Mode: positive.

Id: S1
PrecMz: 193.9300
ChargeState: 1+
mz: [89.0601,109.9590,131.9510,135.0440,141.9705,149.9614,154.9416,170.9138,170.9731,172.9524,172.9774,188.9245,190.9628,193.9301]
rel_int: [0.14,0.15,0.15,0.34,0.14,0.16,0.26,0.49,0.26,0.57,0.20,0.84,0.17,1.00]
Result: Reads as inorganic or metal-containing ion. Confidence 0.80. tR 1.6 min.

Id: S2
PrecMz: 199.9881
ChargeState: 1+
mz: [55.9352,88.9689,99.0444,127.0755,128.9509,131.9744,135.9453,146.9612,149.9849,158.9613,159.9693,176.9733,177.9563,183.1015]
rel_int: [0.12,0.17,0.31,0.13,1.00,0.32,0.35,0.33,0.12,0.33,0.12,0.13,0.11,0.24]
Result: Reads as inorganic or metal-containing ion. Confidence 0.80. tR 1.7 min.

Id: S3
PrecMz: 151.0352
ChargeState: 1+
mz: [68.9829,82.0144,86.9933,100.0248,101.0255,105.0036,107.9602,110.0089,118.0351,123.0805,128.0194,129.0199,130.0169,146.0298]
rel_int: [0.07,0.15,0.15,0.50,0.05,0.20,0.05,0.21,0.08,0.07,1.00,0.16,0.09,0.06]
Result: Likely magnesium adduct ion: MgC5H7N2O2+. Confidence 0.79. tR 1.7 min.

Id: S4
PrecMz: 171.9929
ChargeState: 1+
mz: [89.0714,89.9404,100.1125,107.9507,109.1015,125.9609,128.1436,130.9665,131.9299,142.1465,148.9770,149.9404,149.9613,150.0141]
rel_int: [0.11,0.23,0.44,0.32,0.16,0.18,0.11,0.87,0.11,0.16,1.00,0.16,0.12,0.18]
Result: Reads as inorganic or metal-containing ion. Confidence 0.80. tR 1.7 min.

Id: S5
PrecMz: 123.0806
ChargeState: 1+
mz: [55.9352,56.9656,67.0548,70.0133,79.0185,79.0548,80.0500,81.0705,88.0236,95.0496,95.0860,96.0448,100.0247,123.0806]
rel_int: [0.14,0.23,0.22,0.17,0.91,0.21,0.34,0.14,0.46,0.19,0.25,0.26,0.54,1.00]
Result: Likely formula C8H10O ([M+H]+, ion C8H11O+). tR 1.7 min.

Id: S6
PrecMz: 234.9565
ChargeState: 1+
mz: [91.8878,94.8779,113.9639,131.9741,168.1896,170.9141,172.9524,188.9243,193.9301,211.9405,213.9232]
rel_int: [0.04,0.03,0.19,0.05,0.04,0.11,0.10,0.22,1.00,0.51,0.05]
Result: Reads as inorganic or metal-containing ion. Confidence 0.80. tR 1.7 min.

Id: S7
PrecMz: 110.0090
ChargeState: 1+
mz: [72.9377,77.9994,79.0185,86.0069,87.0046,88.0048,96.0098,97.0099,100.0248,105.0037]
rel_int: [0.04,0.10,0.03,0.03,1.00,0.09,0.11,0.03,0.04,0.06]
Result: Likely magnesium adduct ion: MgC3H4NO2+. Confidence 0.94. tR 1.8 min.

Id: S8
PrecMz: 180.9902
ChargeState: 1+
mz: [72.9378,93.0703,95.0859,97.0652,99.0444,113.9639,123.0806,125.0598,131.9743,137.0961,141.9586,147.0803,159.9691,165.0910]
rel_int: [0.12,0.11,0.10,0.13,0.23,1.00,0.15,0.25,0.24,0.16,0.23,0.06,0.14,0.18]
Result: Reads as inorganic or metal-containing ion. A better scan would help confirm this. Confidence 0.78. tR 1.8 min.

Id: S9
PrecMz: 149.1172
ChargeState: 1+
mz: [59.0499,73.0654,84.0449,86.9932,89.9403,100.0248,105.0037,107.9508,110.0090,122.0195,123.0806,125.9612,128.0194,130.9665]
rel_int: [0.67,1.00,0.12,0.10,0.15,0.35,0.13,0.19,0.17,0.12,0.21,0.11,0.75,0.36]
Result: Likely formula C7H16O3 ([M+H]+, ion C7H17O3+). Some main peaks are unassigned, so the spectrum may be mixed. tR 1.8 min.

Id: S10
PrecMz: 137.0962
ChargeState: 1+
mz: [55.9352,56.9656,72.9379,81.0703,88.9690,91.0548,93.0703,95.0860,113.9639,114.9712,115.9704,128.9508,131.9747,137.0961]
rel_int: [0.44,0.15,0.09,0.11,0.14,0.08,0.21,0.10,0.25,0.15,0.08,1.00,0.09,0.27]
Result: Likely formula C9H12O ([M+H]+, ion C9H13O+). Some main peaks are unassigned, so the spectrum may be mixed. tR 1.8 min.

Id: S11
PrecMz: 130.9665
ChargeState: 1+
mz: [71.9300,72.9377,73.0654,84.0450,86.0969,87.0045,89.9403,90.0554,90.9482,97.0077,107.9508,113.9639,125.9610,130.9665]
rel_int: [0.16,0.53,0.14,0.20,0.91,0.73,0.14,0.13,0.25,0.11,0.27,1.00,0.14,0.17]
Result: Likely iron adduct ion: FeC2H5NO2+. Confidence 0.97. tR 1.8 min.

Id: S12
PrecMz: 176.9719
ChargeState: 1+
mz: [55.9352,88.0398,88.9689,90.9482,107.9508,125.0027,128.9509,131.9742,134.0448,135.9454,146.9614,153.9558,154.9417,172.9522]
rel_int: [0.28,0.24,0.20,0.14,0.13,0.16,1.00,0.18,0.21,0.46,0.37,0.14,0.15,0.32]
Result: Reads as inorganic or metal-containing ion. Confidence 0.80. tR 1.8 min.

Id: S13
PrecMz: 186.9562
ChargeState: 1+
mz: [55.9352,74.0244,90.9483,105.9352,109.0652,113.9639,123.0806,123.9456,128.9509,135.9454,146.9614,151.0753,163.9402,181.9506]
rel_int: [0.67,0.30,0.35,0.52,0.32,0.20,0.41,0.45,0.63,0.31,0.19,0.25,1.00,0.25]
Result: Reads as inorganic or metal-containing ion. Confidence 0.80. tR 1.8 min.

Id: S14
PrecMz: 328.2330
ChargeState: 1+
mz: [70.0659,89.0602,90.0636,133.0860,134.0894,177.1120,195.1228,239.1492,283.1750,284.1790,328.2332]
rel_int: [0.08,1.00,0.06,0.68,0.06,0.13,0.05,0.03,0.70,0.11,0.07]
ann: [null,"C4H9O2+",null,"C6H13O3+ (loss of C8H21NO4)",null,"C8H17O4+ (loss of C6H17NO3)","C8H19O5+ (loss of C6H15NO2)",null,"C12H27O7+ (loss of C2H7N)",null,"C14H34NO7+ precursor"]
Result: Tentatively CCOCCOCCOCCOCCOCCOCCO (C14H30O7, [M+NH4]+). Likely class: Organooxygen compounds. Confidence 0.62. tR 1.9 min.
Ranked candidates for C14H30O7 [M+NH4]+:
- CCOCCOCCOCCOCCOCCOCCO: 62%
- other: 38%

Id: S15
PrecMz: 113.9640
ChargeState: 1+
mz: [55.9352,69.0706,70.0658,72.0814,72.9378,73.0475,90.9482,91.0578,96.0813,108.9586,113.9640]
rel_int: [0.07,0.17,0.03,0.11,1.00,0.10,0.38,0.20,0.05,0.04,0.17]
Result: Likely iron adduct ion: FeC2H4NO+. Confidence 0.97. tR 1.9 min.

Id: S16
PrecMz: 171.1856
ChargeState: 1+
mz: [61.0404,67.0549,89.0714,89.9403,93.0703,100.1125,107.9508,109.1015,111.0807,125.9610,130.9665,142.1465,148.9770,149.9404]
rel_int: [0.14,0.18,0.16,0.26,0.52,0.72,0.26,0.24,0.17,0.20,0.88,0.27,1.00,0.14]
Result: Ion formula C10H23N2+; adduct and structure open. A better scan would help confirm this. Some main peaks are unassigned, so the spectrum may be mixed. tR 2.0 min.

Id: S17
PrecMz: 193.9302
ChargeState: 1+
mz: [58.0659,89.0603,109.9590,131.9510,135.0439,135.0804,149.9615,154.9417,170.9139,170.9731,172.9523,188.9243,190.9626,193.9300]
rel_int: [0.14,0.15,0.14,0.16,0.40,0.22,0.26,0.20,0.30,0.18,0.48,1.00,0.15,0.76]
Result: Reads as inorganic or metal-containing ion. Confidence 0.80. tR 2.0 min.

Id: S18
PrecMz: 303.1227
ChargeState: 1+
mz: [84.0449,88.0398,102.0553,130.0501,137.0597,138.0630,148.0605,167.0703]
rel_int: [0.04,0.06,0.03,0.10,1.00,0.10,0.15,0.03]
ann: [null,null,null,null,"C8H9O2+ (loss of C9H10O3)",null,null,null]
Result: Likely formula C17H18O5 ([M+H]+, ion C17H19O5+). Confidence 0.84. tR 2.0 min.

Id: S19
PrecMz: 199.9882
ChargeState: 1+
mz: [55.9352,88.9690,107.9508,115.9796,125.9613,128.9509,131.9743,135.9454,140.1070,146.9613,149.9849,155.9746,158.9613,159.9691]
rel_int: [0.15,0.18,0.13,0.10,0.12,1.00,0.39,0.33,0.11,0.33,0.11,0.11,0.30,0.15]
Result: Reads as inorganic or metal-containing ion. Confidence 0.80. tR 2.0 min.

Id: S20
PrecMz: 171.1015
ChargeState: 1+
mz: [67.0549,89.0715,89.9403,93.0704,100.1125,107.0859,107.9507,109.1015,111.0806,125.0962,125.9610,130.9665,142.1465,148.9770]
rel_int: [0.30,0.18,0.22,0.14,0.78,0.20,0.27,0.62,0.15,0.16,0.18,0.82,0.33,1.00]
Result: Likely formula C9H14O3 ([M+H]+, ion C9H15O3+). Some main peaks are unassigned, so the spectrum may be mixed. tR 2.1 min.

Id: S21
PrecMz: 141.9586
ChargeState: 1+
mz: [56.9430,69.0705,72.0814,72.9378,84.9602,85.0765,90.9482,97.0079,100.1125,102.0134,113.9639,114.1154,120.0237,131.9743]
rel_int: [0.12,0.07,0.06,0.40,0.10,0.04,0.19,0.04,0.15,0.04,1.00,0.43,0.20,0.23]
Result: Reads as inorganic or metal-containing ion. Confidence 0.80. tR 2.1 min.

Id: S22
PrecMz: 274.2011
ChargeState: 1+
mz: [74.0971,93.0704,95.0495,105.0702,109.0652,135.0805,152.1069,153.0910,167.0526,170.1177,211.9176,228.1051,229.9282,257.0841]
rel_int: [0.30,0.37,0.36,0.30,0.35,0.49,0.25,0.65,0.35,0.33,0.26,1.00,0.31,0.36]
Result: Ion formula probably C14H28NO4+. A better scan would help confirm this. tR 2.1 min.

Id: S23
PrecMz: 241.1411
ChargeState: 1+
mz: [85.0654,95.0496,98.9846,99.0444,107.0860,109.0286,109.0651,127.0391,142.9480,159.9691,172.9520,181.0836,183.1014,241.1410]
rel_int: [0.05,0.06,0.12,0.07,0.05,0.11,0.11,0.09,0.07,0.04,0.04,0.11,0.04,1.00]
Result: Ion formula probably C11H22NaO4+. A better scan would help confirm this. tR 2.1 min.

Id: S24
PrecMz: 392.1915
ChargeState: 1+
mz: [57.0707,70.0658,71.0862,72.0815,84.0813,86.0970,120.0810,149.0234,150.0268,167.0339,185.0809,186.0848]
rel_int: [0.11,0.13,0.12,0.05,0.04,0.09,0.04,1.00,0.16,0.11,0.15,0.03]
ann: ["C4H9+",null,"C5H11+",null,null,null,null,"C8H5O3+",null,"C8H7O4+","C9H13O4+",null]
Result: Ion formula probably C17H30NO9+. Confidence 0.60. tR 2.1 min.

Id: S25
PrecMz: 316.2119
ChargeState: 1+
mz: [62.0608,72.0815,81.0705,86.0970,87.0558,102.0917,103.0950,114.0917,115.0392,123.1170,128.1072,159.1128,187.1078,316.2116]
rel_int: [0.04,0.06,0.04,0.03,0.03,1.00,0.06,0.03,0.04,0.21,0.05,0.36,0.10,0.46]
ann: ["C2H8NO+","C4H10N+","C6H9+",null,null,"C5H12NO+",null,null,null,"C9H15+ (loss of C7H15NO5)","C7H14NO+ (loss of C9H16O4)",null,null,"C16H30NO5+ precursor"]
Result: Ion formula probably C16H30NO5+. A better scan would help confirm this. Confidence 0.75. tR 2.1 min.

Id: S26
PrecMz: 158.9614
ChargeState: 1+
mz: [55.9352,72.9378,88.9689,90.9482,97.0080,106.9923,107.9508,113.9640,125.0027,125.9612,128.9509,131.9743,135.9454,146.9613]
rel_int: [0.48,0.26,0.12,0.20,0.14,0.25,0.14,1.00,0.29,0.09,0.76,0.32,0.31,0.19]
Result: Reads as inorganic or metal-containing ion. Confidence 0.80. tR 2.1 min.

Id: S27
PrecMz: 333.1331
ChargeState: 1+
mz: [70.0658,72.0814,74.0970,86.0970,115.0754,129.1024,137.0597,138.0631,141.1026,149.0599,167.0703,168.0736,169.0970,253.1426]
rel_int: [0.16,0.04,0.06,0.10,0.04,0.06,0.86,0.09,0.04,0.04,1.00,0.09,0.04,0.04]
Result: The ion at 167.0703 would be the monomer if this is a proton-bound dimer. Fragments with one fitting formula: 129.1024 C6H13N2O+, 86.0970 C5H12N+, 74.0970 C4H12N+. tR 2.2 min.

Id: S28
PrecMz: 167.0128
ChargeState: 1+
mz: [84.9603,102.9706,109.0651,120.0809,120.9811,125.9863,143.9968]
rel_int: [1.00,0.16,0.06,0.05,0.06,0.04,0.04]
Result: Reads as inorganic or metal-containing ion. Confidence 0.80. tR 2.2 min.

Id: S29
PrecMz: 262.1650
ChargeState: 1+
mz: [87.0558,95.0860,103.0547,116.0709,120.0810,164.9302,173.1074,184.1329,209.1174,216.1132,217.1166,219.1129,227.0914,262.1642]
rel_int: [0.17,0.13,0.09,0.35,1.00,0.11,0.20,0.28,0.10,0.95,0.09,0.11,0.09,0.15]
ann: [null,"C7H11+ (loss of C5H13NO5)","C8H7+ (loss of C4H17NO5)",null,null,null,null,"C10H18NO2+ (loss of C2H6O3)","C12H17O3+ (loss of 2 H2O + NH3)",null,null,null,null,"C12H24NO5+ precursor"]
Result: Ion formula C12H24NO5+; adduct and structure open. A better scan would help confirm this. Confidence 0.92. tR 2.2 min.

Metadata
Organism: Homo sapiens
MS platform: Q Exactive
Study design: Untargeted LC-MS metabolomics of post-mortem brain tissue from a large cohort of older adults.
Run details: material: brain tissue
Title: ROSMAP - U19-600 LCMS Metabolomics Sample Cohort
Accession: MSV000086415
